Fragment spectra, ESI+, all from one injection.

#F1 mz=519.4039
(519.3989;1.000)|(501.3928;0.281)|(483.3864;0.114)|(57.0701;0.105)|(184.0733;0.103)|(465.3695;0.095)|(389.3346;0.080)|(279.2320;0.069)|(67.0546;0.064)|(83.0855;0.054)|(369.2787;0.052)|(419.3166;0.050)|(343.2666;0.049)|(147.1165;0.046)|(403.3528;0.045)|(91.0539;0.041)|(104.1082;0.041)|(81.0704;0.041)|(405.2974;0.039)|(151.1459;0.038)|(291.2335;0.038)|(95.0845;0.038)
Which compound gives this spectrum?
Precursor loses H2O to 501.3928. Small ions: 147.1165 C11H15+, 91.0539 C7H7+, 83.0855 C6H11+, 81.0704 C6H9+, 67.0546 C5H7+, 57.0701 C4H9+.

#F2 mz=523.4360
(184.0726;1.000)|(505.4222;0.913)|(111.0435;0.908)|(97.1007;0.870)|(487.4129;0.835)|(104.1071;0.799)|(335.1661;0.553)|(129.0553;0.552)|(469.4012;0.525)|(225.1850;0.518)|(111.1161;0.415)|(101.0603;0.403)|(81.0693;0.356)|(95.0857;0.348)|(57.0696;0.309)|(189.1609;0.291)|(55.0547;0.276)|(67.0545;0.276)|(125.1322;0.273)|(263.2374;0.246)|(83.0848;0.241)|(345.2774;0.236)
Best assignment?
Precursor loses 2 H2O to 487.4129. Small ions: 125.1322 C9H17+, 111.1161 C8H15+, 111.0435 C6H7O2+, 104.1071 C5H14NO+, 97.1007 C7H13+, 95.0857 C7H11+, 83.0848 C6H11+, 81.0693 C6H9+, 67.0545 C5H7+, 57.0696 C4H9+, 55.0547 C4H7+. Possible markers: 104.1071 (choline).

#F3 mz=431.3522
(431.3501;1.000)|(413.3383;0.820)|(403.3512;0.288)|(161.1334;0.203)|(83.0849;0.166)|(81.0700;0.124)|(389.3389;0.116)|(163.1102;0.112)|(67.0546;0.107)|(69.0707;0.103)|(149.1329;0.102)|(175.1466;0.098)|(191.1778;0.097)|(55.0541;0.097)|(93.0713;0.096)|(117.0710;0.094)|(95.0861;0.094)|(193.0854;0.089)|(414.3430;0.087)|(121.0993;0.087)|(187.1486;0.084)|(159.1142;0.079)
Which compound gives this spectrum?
The ion is C28H47O3+.

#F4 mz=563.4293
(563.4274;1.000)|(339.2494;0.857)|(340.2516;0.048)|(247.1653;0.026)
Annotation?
Tentative composition C32H60NaO6+.
Peak formulas, by exact mass: 563.4274 C32H60NaO6+ precursor; 339.2494 C18H36NaO4+

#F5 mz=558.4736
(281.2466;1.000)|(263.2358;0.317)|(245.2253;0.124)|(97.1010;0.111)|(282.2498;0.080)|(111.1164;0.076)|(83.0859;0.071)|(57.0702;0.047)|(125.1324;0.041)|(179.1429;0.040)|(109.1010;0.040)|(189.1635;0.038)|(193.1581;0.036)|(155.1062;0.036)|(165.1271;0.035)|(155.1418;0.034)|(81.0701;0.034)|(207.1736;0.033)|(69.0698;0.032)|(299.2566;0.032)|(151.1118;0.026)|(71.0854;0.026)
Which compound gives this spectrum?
C32H64NO6+; most likely C32H60O6 as [M+NH4]+. No structure assigned.
Peak formulas, by exact mass: 281.2466 C18H33O2+; 263.2358 C18H31O+; 245.2253 C18H29+; 179.1429 C12H19O+; 125.1324 C9H17+; 111.1164 C8H15+; 109.1010 C8H13+; 97.1010 C7H13+; 83.0859 C6H11+; 57.0702 C4H9+

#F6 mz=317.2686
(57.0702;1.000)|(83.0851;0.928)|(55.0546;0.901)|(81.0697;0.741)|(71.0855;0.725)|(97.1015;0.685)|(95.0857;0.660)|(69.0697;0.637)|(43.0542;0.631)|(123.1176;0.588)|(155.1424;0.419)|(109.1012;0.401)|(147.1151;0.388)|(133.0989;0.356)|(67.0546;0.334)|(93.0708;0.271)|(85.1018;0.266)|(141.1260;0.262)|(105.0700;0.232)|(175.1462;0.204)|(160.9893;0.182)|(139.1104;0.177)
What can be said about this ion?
[M+H]+ of C18H36O4; probably 9,10-Dihydroxystearic acid, CCCCCCCCC(O)C(O)CCCCCCCC(=O)O or a near isomer.
Peak formulas, by exact mass: 155.1424 C10H19O+; 139.1104 C9H15O+; 109.1012 C8H13+; 105.0700 C8H9+; 97.1015 C7H13+; 95.0857 C7H11+; 85.1018 C6H13+; 83.0851 C6H11+; 81.0697 C6H9+; 71.0855 C5H11+; 69.0697 C5H9+; 67.0546 C5H7+; 57.0702 C4H9+; 55.0546 C4H7+; 43.0542 C3H7+

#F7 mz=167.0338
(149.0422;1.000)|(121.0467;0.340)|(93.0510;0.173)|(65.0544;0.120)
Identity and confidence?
Likely siloxane background ion.

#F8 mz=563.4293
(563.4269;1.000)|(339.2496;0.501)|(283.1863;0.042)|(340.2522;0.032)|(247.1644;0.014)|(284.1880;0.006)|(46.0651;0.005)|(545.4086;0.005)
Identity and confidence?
Tentative composition C32H60NaO6+.
Peak formulas, by exact mass: 563.4269 C32H60NaO6+ precursor; 339.2496 C18H36NaO4+; 283.1863 C14H28NaO4+

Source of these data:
Organism or sample type: Homo sapiens
Instrument: 6545 Q-TOF LC/MS
Study: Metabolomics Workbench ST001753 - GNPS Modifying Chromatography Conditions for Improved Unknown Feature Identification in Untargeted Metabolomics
Keywords: GNPS
